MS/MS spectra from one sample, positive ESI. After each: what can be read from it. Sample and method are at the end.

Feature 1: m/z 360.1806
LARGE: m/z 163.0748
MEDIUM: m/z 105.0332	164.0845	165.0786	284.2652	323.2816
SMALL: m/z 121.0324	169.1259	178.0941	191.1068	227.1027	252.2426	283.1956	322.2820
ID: Tentative composition C20H26NO5+. Observed at 6.4 min.
Fragment ions: 105.0332 = C7H5O+; 163.0748 = C10H11O2+ loss of C10H15NO3

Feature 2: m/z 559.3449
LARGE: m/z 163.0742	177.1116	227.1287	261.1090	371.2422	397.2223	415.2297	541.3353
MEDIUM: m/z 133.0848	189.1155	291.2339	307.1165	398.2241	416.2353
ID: Tentative composition C29H51O10+. This scan alone may not settle the call. Observed at 6.4 min.
Fragment ions: 133.0848 = C6H13O3+; 163.0742 = C10H11O2+; 177.1116 = C8H17O4+; 227.1287 = C12H19O4+; 291.2339 = C19H31O2+; 307.1165 = C16H19O6+; 371.2422 = C20H35O6+ loss of C9H16O4; 397.2223 = C21H33O7+ loss of C8H18O3; 415.2297 = C21H35O8+ loss of C8H16O2; 541.3353 = C29H49O9+ loss of H2O

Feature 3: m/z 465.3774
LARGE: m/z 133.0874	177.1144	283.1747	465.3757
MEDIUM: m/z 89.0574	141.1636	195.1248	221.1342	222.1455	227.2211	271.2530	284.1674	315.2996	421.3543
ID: Tentative composition C25H53O7+. Observed at 6.7 min.
Candidates for C25H52O7 [M+H]+, with the chance of each: CCCCCCCCCCCCCOCCOCCOCCOCCOCCOCCO (37%); CCCCCCCC(CCCCC)OCCOCCOCCOCCOCCOCCO (4%); CCCCCCCCC(CCCC)OCCOCCOCCOCCOCCOCCO (3%); CC(C)CCCCCCCCCCOCCOCCOCCOCCOCCOCCO (3%); other (53%)
Fragment ions: 141.1636 = C10H21+; 195.1248 = C8H19O5+; 283.1747 = C12H27O7+ loss of C13H26; 421.3543 = C23H49O6+ loss of C2H4O; 465.3757 = C25H53O7+ precursor

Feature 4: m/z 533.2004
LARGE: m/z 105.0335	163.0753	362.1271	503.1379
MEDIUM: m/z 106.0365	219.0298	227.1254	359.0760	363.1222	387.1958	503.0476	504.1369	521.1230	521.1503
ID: Ion formula C26H26FN8O4+; adduct and structure open. Class: Benzene and substituted derivatives. This scan alone may not settle the call. Observed at 6.0 min.

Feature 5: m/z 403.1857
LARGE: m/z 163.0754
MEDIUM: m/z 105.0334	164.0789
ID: Tentative composition C21H27N2O6+. Observed at 6.2 min.
Fragment ions: 105.0334 = C7H5O+; 163.0754 = C10H11O2+

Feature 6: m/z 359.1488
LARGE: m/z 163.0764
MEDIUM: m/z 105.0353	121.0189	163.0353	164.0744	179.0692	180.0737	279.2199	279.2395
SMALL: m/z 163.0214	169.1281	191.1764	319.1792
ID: Ion C20H23O6+, likely [M+H]+ of C20H22O6; structure open. This scan alone may not settle the call. Observed at 6.3 min.
Fragment ions: 105.0353 = C7H5O+; 163.0764 = C10H11O2+ loss of C10H12O4; 179.0692 = C10H11O3+ loss of C10H12O3

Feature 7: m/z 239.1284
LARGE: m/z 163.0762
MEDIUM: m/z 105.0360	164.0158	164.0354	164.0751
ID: Ion C13H19O4+, likely [M+H]+ of C13H18O4; structure open. Class: Benzene and substituted derivatives. This scan alone may not settle the call. Observed at 6.4 min.
Candidates for C13H18O4 [M+H]+, with the chance of each: 1-(2-hydroxypropoxy)propan-2-yl benzoate, CC(O)COCC(C)OC(=O)c1ccccc1 (17%); 1-(1-hydroxypropan-2-yloxy)propan-2-yl benzoate, CC(CO)OCC(C)OC(=O)c1ccccc1 (8%); 2-(2-hydroxypropoxy)propyl benzoate, CC(O)COC(C)COC(=O)c1ccccc1 (8%); 3-(3-hydroxypropoxy)propyl benzoate, O=C(OCCCOCCCO)c1ccccc1 (5%); 2-(1-hydroxypropan-2-yloxy)propyl benzoate, CC(CO)OC(C)COC(=O)c1ccccc1 (4%); other (58%)
Fragment ions: 163.0762 = C10H11O2+ loss of C3H8O2

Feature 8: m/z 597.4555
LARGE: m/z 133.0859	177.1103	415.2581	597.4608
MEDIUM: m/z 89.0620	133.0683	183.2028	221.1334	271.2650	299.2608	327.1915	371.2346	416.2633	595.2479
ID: Tentative composition C31H65O10+. Class: Organooxygen compounds. Observed at 6.8 min.
Candidates for C31H64O10 [M+H]+, with the chance of each: CCCCCCCCCCCCCOCCOCCOCCOCCOCCOCCOCCOCCOCCO (18%); CCCCCCCC(CCCCC)OCCOCCOCCOCCOCCOCCOCCOCCOCCO (17%); CCCCCCCCCCC(C)COCCOCCOCCOCCOCCOCCOCCOCCOCCO (5%); CC(C)CCCCCCCCCCOCCOCCOCCOCCOCCOCCOCCOCCOCCO (5%); other (55%)
Fragment ions: 133.0859 = C6H13O3+; 177.1103 = C8H17O4+; 221.1334 = C17H17+; 271.2650 = C17H35O2+; 299.2608 = C18H35O3+; 415.2581 = C18H39O10+ loss of C13H26; 597.4608 = C31H65O10+ precursor

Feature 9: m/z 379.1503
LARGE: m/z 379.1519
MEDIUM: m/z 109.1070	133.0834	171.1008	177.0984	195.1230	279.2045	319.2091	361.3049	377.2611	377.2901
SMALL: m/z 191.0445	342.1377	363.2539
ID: Ion formula C21H24NaO5+; adduct and structure open. Another ion of the same compound would help confirm this. Observed at 6.5 min.

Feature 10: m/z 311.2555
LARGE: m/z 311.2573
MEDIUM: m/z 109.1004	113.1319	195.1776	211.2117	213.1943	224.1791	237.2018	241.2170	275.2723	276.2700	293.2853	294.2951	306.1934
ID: Tentative composition C19H35O3+. This scan alone may not settle the call. Observed at 7.0 min.

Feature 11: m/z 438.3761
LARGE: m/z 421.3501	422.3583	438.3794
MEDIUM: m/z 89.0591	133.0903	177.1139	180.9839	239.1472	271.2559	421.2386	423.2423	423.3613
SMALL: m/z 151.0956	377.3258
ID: Ion C23H52NO6+, likely [M+NH4]+ of C23H48O6; structure open. This scan alone may not settle the call. Observed at 6.8 min.
Candidates for C23H48O6 [M+NH4]+, with the chance of each: 2-[2-[2-[2-(2-tridecoxyethoxy)ethoxy]ethoxy]ethoxy]ethanol, CCCCCCCCCCCCCOCCOCCOCCOCCOCCO (10%); CC(C)CCCCCCCCCCOCCOCCOCCOCCOCCO (3%); other (87%)
Fragment ions: 151.0956 = C6H15O4+; 239.1472 = C10H23O6+ loss of C13H29N; 377.3258 = C21H45O5+ loss of C2H7NO; 421.3501 = C23H49O6+ loss of NH3; 438.3794 = C23H52NO6+ precursor

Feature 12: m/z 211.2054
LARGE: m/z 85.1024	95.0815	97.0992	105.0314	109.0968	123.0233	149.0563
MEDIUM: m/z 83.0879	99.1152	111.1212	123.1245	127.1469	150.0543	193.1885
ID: Ion formula C14H27O+; adduct and structure open. This scan alone may not settle the call. Some main peaks are unassigned, so the spectrum may be mixed. Observed at 7.0 min.

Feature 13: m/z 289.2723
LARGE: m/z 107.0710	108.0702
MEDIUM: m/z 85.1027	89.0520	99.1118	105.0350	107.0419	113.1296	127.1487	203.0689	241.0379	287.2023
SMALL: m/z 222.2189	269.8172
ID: Ion C17H37O3+, likely [M+H]+ of C17H36O3; structure open. This scan alone may not settle the call. Observed at 6.8 min.
Candidates for C17H36O3 [M+H]+, with the chance of each: 2-(2-tridecoxyethoxy)ethanol, CCCCCCCCCCCCCOCCOCCO (10%); other (90%)
Fragment ions: 85.1027 = C6H13+; 107.0710 = C4H11O3+ loss of C13H26; 127.1487 = C9H19+ loss of C8H18O3

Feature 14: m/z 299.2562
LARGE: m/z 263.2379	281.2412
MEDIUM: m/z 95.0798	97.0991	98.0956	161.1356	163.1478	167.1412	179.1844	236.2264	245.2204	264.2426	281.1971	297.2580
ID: Tentative composition C18H35O3+. Some main peaks are unassigned, so the spectrum may be mixed. Observed at 6.8 min.

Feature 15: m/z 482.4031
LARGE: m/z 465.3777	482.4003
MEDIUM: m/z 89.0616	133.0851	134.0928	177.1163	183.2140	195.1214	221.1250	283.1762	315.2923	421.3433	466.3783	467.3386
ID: Ion C25H56NO7+, likely [M+NH4]+ of C25H52O7; structure open. Class: Organooxygen compounds. Observed at 6.8 min.
Candidates for C25H52O7 [M+NH4]+, with the chance of each: CCCCCCCCCCCCCOCCOCCOCCOCCOCCOCCO (33%); CC(C)CCCCCCCCCCOCCOCCOCCOCCOCCOCCO (15%); other (52%)
Fragment ions: 195.1214 = C8H19O5+; 283.1762 = C12H27O7+ loss of C13H29N; 465.3777 = C25H53O7+ loss of NH3; 482.4003 = C25H56NO7+ precursor

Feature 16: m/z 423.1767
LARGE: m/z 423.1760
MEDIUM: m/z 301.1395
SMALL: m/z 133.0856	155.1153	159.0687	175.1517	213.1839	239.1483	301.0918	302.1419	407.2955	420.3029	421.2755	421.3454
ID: Ion C23H28NaO6+, likely [M+Na]+ of C23H28O6; structure open. Class: Benzene and substituted derivatives. This scan alone may not settle the call. Observed at 6.5 min.
Candidates for C23H28O6 [M+Na]+, with the chance of each: 2-[2-(2-benzoyloxypropoxy)propoxy]propyl benzoate, CC(COC(=O)c1ccccc1)OCC(C)OCC(C)OC(=O)c1ccccc1 (23%); [1-benzoyloxy-1-hydroxy-2-(1-hydroxypropyl)hexyl] benzoate, CCCCC(C(O)CC)C(O)(OC(=O)c1ccccc1)OC(=O)c1ccccc1 (4%); (1-benzoyloxy-4-ethyl-3,5-dihydroxyheptyl) benzoate, CCC(O)C(CC)C(O)CC(OC(=O)c1ccccc1)OC(=O)c1ccccc1 (4%); 3-[3-(3-benzoyloxypropoxy)propoxy]propyl benzoate, O=C(OCCCOCCCOCCCOC(=O)c1ccccc1)c1ccccc1 (4%); (1-benzoyloxy-3,5-dihydroxy-2,4-dimethylheptyl) benzoate, CCC(O)C(C)C(O)C(C)C(OC(=O)c1ccccc1)OC(=O)c1ccccc1 (4%); other (61%)
Fragment ions: 301.1395 = C16H22NaO4+ loss of C7H6O2; 423.1760 = C23H28NaO6+ precursor

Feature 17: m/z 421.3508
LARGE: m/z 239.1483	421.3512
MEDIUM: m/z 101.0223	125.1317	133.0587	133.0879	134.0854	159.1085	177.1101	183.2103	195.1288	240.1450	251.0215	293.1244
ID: Ion formula C23H49O6+; adduct and structure open. This scan alone may not settle the call. Observed at 6.7 min.

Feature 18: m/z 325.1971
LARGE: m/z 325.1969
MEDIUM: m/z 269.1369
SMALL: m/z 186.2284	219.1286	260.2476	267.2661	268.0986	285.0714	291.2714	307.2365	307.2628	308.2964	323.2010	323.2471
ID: Ion formula C16H30NaO5+; adduct and structure open. Another ion of the same compound would help confirm this. Observed at 6.8 min.

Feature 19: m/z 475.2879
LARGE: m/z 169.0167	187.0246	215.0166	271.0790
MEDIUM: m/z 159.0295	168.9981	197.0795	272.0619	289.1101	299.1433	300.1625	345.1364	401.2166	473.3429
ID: Ion C24H43O9+, likely [M+H]+ of C24H42O9; structure open. Class: Carboxylic acids and derivatives. This scan alone may not settle the call. Observed at 7.0 min.
Candidates for C24H42O9 [M+H]+, with the chance of each: CCCCOC(=O)CC(C(=O)OCCCC)C(C(=O)OCCCC)C(O)C(=O)OCCCC (in silico) (12%); other (88%)
Fragment ions: 159.0295 = C6H7O5+; 168.9981 = C3H5O8+; 187.0246 = C7H7O6+; 197.0795 = C10H13O4+; 215.0166 = C8H7O7+; 401.2166 = C20H33O8+ loss of C4H10O

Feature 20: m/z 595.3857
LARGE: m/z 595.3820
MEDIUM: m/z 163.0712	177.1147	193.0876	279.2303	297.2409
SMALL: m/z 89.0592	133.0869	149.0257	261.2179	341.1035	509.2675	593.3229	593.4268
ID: Tentative composition C31H56NaO9+. Another ion of the same compound would help confirm this. Observed at 6.4 min.
Fragment ions: 193.0876 = C11H13O3+; 261.2179 = C16H30NaO+; 509.2675 = C25H42NaO9+ loss of C6H14; 595.3820 = C31H56NaO9+ precursor

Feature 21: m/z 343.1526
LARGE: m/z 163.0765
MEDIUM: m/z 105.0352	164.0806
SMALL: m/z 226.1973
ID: Tentatively Di(propylene glycol) dibenzoate, CC(COCC(C)OC(=O)c1ccccc1)OC(=O)c1ccccc1 (C20H22O5, [M+H]+). This scan alone may not settle the call. Observed at 6.9 min.
Candidates for C20H22O5 [M+H]+, with the chance of each: Di(propylene glycol) dibenzoate, CC(COCC(C)OC(=O)c1ccccc1)OC(=O)c1ccccc1 (69%); 3-(3-benzoyloxypropoxy)propyl benzoate, O=C(OCCCOCCCOC(=O)c1ccccc1)c1ccccc1 (9%); 2-(2-benzoyloxypropoxy)propyl benzoate, CC(COC(=O)c1ccccc1)OCC(C)OC(=O)c1ccccc1 (7%); other (15%)
Fragment ions: 105.0352 = C7H5O+; 163.0765 = C10H11O2+ loss of C10H12O3

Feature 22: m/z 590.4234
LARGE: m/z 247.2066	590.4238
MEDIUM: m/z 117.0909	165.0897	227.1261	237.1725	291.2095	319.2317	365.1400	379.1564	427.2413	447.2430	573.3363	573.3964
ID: Tentative composition C31H60NO9+. This scan alone may not settle the call. Observed at 6.4 min.
Fragment ions: 117.0909 = C6H13O2+; 165.0897 = C10H13O2+; 227.1261 = C12H19O4+; 247.2066 = C17H27O+; 291.2095 = C22H27+; 573.3964 = C31H57O9+ loss of NH3; 590.4238 = C31H60NO9+ precursor

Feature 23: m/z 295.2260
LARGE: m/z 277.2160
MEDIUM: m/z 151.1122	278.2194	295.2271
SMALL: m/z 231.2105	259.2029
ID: Likely the lipid FA 18:3;O (C18H30O3, [M+H]+). Observed at 6.1 min.
Fragment ions: 151.1122 = C10H15O+ loss of C8H16O2; 277.2160 = C18H29O2+ loss of H2O; 295.2271 = C18H31O3+ precursor

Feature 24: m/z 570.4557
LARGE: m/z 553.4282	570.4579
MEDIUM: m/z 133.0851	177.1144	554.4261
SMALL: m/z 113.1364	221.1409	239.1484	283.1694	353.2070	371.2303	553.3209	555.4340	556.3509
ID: Tentative composition C29H64NO9+. Another ion of the same compound would help confirm this. Observed at 6.6 min.
Fragment ions: 133.0851 = C6H13O3+; 239.1484 = C10H23O6+; 371.2303 = C16H35O9+ loss of C13H29N; 553.4282 = C29H61O9+ loss of NH3; 554.4261 = C28H60NO9+ loss of CH4; 570.4579 = C29H64NO9+ precursor

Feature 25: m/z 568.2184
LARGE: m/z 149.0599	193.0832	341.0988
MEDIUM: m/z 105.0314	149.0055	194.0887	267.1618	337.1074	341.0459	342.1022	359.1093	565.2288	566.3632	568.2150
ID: Ion C30H34NO10+, likely [M+NH4]+ of C30H30O10; structure open. Observed at 6.1 min.
Candidates for C30H30O10 [M+NH4]+, with the chance of each: O=C(OCCOCCOC(=O)c1ccccc1C(=O)OCCOCCOC(=O)c1ccccc1)c1ccccc1 (in silico) (15%); O=C(OCCOCCOC(=O)c1ccc(C(=O)OCCOCCOC(=O)c2ccccc2)cc1)c1ccccc1 (in silico) (4%); other (81%)
Fragment ions: 149.0599 = C9H9O2+; 337.1074 = C20H17O5+; 341.0988 = C19H17O6+; 359.1093 = C19H19O7+; 568.2150 = C30H34NO10+ precursor

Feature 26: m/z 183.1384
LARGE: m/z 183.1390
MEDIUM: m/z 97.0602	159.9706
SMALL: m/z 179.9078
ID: Tentative composition C11H19O2+. This scan alone may not settle the call. Observed at 6.4 min.

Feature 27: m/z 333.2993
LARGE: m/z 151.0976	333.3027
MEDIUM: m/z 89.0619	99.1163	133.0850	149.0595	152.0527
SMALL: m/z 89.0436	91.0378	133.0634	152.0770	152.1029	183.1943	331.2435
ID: Ion C19H41O4+, likely [M+H]+ of C19H40O4; structure open. This scan alone may not settle the call. Observed at 6.8 min.
Candidates for C19H40O4 [M+H]+, with the chance of each: 2-[2-(2-tridecoxyethoxy)ethoxy]ethanol, CCCCCCCCCCCCCOCCOCCOCCO (28%); other (72%)
Fragment ions: 99.1163 = C7H15+; 151.0976 = C6H15O4+ loss of C13H26; 333.3027 = C19H41O4+ precursor

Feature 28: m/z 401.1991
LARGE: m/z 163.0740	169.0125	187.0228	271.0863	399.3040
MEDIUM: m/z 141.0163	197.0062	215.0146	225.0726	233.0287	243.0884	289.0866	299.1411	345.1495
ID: Tentative composition C23H29O6+. This scan alone may not settle the call. Observed at 6.5 min.
Fragment ions: 163.0740 = C10H11O2+; 169.0125 = C7H5O5+; 187.0228 = C7H7O6+; 197.0062 = C8H5O6+; 243.0884 = C11H15O6+ loss of C12H14; 299.1411 = C22H19O+ loss of CH10O5

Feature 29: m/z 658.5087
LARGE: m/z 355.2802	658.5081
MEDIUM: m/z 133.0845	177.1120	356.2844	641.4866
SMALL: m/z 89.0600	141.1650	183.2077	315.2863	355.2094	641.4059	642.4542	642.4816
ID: Tentative composition C33H72NO11+. Observed at 6.7 min.

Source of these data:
Species: Homo sapiens
Mass spectrometer: maXis
Study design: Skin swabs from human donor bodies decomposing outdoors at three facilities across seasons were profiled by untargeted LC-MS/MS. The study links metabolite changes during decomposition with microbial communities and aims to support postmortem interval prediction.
Clinical group: deceased
Method: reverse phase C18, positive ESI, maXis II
Extract: 80% methanol
Material: skin swab
Treatment: decomposition of donor body outdoors
Title: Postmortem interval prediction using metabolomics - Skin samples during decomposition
